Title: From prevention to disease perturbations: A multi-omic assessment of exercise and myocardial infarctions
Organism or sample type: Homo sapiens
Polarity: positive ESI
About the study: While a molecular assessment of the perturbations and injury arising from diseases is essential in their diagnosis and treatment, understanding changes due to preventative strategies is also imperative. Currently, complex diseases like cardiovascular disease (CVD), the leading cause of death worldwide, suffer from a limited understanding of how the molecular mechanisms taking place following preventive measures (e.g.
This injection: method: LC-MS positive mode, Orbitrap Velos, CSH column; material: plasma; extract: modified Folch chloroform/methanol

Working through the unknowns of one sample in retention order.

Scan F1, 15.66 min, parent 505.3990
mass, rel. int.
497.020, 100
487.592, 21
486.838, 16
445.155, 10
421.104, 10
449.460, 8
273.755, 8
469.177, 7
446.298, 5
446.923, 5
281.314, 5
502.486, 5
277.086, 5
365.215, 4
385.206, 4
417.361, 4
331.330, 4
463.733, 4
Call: Likely siloxane background ion. A better scan would help confirm this.

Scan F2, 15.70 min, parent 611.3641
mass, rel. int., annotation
499.240, 100, C32H36O3P+ loss of C8H16
555.303, 21, C36H44O3P+ loss of C4H8
443.177, 14, C28H28O3P+ loss of C12H24
Call: Best ion formula, uncertain: C40H52O3P+.
Chance of each structure for C40H51O3P [M+H]+: CC(C)(C)c1ccc(OP(Oc2ccc(-c3ccccc3)cc2)Oc2ccc(C(C)(C)C)cc2C(C)(C)C)c(C(C)(C)C)c1 (in silico): 0.10; something else: 0.90

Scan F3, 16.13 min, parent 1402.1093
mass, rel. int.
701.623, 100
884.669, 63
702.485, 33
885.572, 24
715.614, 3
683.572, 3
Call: Ion formula C78H155N4O12P2+; adduct and structure open. Another ion of the same compound would help confirm this. Much of the strong signal is not assigned to this ion.

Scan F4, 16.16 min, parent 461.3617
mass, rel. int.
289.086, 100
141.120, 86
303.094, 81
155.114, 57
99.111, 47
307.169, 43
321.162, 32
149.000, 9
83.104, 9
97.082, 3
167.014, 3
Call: Ion formula C29H49O4+; adduct and structure open. A better scan would help confirm this. Much of the strong signal is not assigned to this ion.

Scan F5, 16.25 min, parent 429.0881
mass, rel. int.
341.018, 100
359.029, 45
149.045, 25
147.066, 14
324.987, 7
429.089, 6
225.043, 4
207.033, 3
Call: Likely siloxane background ion.

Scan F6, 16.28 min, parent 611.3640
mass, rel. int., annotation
499.240, 100, C32H36O3P+ loss of C8H16
500.243, 33, 
555.303, 24, C36H44O3P+ loss of C4H8
443.178, 15, C28H28O3P+ loss of C12H24
556.306, 9, 
444.181, 4, 
Call: Best ion formula, uncertain: C40H52O3P+.
Chance of each structure for C40H51O3P [M+H]+: CC(C)(C)c1ccc(OP(Oc2ccc(-c3ccccc3)cc2)Oc2ccc(C(C)(C)C)cc2C(C)(C)C)c(C(C)(C)C)c1 (in silico): 0.10; something else: 0.90

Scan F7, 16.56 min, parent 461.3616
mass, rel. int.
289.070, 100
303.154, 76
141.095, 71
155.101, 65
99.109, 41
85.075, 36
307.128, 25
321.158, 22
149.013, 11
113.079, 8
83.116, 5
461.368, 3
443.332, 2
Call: Ion formula C29H49O4+; adduct and structure open. A better scan would help confirm this. Much of the strong signal is not assigned to this ion.

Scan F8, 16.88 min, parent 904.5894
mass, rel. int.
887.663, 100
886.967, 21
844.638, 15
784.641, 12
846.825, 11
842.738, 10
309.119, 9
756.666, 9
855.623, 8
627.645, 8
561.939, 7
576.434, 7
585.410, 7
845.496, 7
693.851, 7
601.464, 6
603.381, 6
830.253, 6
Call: Best ion formula, uncertain: C47H87NO13P+. Much of the strong signal is not assigned to this ion.

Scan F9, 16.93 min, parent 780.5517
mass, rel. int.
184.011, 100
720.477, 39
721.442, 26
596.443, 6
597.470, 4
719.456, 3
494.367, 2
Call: Best ion formula, uncertain: C44H79NO8P+.

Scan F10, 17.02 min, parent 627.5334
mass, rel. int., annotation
341.305, 100, C21H41O3+
95.085, 35, C7H11+
627.534, 30, precursor
119.085, 28, C9H11+
91.054, 25, C7H7+
133.101, 22, C10H13+
105.070, 21, C8H9+
203.179, 21, C15H23+
109.101, 19, C8H13+
93.070, 14, C7H9+
123.117, 12, C9H15+
395.315, 12, C24H43O4+
131.085, 11, C10H11+
97.101, 11, C7H13+
121.101, 10, C9H13+
147.117, 9, C11H15+
107.085, 9, C8H11+
117.070, 8, C9H9+
Call: Best ion formula, uncertain: C41H71O4+.

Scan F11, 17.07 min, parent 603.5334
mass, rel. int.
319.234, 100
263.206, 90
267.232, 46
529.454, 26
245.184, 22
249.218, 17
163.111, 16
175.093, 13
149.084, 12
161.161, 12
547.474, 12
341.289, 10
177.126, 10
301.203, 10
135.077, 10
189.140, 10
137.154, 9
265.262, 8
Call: Best ion formula, uncertain: C39H71O4+.

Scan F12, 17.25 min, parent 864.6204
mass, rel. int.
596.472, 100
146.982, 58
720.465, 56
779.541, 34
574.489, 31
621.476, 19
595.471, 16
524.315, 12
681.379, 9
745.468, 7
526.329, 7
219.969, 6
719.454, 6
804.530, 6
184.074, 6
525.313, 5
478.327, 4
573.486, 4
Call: Best ion formula, uncertain: C46H90NO11S+. A better scan would help confirm this.

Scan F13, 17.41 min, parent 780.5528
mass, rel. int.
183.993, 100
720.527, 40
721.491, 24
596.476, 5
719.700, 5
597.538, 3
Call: Best ion formula, uncertain: C44H79NO8P+.

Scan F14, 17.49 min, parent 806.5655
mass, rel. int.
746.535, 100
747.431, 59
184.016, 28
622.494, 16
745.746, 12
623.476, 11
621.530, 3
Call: Best ion formula, uncertain: C46H81NO8P+. Much of the strong signal is not assigned to this ion.

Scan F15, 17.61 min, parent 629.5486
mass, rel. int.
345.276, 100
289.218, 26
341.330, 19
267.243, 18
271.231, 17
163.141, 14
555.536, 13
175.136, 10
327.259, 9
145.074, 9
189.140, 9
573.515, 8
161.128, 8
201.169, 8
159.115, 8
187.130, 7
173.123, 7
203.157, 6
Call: Best ion formula, uncertain: C41H73O4+.

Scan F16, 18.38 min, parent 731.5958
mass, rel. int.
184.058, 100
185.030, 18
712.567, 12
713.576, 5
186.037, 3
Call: Best ion formula, uncertain: C41H82N2O6P+. The selected precursor is its M+2 isotope peak.

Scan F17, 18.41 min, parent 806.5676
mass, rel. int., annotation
184.049, 100, 
746.510, 54, C43H73NO7P+ loss of C3H8O
747.464, 32, 
622.482, 8, 
745.753, 7, 
623.483, 5, C44H63O2+ loss of C2H18NO6P
Call: Tentatively the lipid PC 38:6 (C46H80NO8P, [M+H]+).

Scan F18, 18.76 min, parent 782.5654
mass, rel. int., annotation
723.515, 100, 
184.094, 43, C7H15NNaO3+
599.602, 19, C41H77NO+•
722.569, 10, C39H81NO8P+ loss of C3HNa
577.425, 6, 
598.610, 5, C38H80NO3+ loss of C4H2NaO5P
478.449, 4, 
Call: Best ion formula, uncertain: C42H82NNaO8P+.

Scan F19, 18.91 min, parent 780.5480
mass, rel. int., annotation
146.982, 100, C2H5NaO4P+
597.485, 94, 
575.503, 52, 
721.477, 23, C39H71NaO8P+ loss of C3H9N
184.073, 8, 
465.237, 7, C23H39NaO6P+
780.550, 6, precursor
441.237, 2, 
95.085, 2, 
263.237, 2, 
Call: C42H80NNaO8P+; most likely C42H80NO8P as [M+Na]+. No structure assigned.

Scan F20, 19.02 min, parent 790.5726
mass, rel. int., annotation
184.037, 100, C4H11NO5P+
649.492, 18, C39H70O5P+ loss of C7H11NO2
550.322, 13, 
480.307, 3, 
731.567, 2, 
Call: C46H81NO7P+; most likely C46H80NO7P as [M+H]+. No structure assigned.

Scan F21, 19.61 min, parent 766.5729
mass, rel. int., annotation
184.031, 100, 
625.531, 14, C38H74O4P+ loss of C6H7NO3
526.309, 11, 
706.528, 6, 
707.493, 4, 
480.366, 2, 
Call: Best ion formula, uncertain: C44H81NO7P+.

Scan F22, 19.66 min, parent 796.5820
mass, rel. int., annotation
184.037, 100, C4H11NO5P+
753.480, 83, 
655.509, 21, 
736.501, 18, C42H73O8P+•
737.486, 13, 
796.586, 11, precursor
673.510, 8, 
412.260, 4, C22H39NO4P+
612.475, 3, 
505.172, 3, 
Call: Probably PE 40:4, C45H82NO8P, as [M+H]+. A better scan would help confirm this.

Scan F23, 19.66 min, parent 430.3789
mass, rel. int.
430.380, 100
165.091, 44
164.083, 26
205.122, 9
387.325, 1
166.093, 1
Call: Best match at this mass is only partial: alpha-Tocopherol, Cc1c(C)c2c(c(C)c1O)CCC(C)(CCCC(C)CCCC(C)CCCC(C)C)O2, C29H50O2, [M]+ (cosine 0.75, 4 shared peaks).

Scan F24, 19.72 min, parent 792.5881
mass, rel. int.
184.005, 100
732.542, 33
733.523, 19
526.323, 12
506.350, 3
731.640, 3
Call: Best ion formula, uncertain: C46H83NO7P+. A better scan would help confirm this. Much of the strong signal is not assigned to this ion.

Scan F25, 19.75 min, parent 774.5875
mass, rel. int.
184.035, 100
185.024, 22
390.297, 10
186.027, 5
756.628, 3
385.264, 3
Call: Best ion formula, uncertain: C46H80NO8+. A better scan would help confirm this.
